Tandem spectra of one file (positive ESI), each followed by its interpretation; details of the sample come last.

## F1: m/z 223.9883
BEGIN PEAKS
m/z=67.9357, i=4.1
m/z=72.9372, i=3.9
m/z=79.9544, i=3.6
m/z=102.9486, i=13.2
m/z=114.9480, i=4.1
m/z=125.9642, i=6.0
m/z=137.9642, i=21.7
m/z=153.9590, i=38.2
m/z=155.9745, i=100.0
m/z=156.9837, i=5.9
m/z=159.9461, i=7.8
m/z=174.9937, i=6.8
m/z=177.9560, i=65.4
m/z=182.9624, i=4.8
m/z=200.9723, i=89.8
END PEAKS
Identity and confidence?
Likely inorganic or metal-containing ion. RT = 524 s

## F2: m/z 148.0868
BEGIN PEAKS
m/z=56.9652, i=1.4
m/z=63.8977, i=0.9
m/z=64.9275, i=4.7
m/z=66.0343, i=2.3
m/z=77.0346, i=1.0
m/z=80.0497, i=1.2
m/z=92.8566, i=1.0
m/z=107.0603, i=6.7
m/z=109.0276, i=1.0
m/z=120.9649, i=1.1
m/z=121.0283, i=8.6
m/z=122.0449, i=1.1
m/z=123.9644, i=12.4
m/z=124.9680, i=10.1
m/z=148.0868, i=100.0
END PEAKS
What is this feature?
Tentative composition C8H10N3+. RT = 517 s

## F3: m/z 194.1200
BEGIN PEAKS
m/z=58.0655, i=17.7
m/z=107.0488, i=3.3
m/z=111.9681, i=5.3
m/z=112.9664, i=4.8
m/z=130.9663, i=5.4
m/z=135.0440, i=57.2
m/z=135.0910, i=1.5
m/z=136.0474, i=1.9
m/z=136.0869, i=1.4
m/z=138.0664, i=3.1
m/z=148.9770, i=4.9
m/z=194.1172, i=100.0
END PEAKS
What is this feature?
Low-mass fragments fit 58.0655 C3H8N+. RT = 523 s

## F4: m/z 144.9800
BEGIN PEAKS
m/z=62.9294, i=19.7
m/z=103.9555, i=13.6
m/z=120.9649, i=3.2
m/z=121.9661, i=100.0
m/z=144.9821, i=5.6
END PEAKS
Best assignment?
Likely inorganic or metal-containing ion. This scan alone may not settle the call. RT = 517 s

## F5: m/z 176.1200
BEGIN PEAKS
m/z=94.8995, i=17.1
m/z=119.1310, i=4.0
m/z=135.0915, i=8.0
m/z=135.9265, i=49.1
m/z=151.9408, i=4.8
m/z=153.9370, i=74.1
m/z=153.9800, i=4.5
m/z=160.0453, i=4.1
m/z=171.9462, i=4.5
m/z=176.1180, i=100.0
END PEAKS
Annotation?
Likely inorganic or metal-containing ion. RT = 518 s

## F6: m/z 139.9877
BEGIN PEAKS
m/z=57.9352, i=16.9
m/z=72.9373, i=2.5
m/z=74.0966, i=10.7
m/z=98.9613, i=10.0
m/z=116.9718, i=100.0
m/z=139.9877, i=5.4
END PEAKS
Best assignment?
Likely inorganic or metal-containing ion. This scan alone may not settle the call. RT = 519 s

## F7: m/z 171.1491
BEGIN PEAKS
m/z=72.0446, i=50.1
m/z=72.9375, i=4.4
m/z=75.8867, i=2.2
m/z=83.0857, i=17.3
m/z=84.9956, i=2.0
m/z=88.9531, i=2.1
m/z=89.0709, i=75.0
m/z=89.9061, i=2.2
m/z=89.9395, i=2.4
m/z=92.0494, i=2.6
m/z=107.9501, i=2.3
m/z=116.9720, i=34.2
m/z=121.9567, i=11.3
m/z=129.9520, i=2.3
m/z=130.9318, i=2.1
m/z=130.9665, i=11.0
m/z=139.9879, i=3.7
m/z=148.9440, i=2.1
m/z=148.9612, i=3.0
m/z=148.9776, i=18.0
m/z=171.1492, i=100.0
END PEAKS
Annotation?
[M+H]+ of C9H18N2O; best candidate, uncertain: 3-Cyclohexyl-1,1-dimethylurea, CN(C)C(=O)NC1CCCCC1. RT = 519 s.
Ranked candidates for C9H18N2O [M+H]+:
3-Cyclohexyl-1,1-dimethylurea, CN(C)C(=O)NC1CCCCC1 (57%)
something else (43%)
Fragment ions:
72.0446 = C3H6NO+ (loss of C6H13N)
83.0857 = C6H11+ (loss of C3H8N2O)
89.0709 = C3H9N2O+ (loss of C6H10)
171.1492 = precursor

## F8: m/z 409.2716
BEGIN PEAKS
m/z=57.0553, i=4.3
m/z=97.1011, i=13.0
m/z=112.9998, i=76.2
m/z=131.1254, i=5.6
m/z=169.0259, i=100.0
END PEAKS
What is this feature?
C20H42O6P+; most likely C20H41O6P as [M+H]+. No structure assigned. This scan alone may not settle the call. RT = 517 s.
Ranked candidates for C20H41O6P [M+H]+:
CCCCCCCCCCCCCCCC1OCC(COP(=O)(O)OC)O1 (in silico) (15%)
something else (85%)
Fragment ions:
97.1011 = C7H13+
112.9998 = CH6O4P+
169.0259 = C4H10O5P+

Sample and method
Species: Mus musculus
MS platform: Q Exactive
Study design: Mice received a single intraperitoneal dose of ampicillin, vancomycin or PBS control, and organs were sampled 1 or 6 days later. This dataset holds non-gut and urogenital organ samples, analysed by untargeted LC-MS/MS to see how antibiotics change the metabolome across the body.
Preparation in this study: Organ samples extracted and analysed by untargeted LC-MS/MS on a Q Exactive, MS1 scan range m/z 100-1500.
Sample: material: lung; sex: female
Data set: ABX 3D Mouse Plates 22-28
Keywords: 3DMouse
Repository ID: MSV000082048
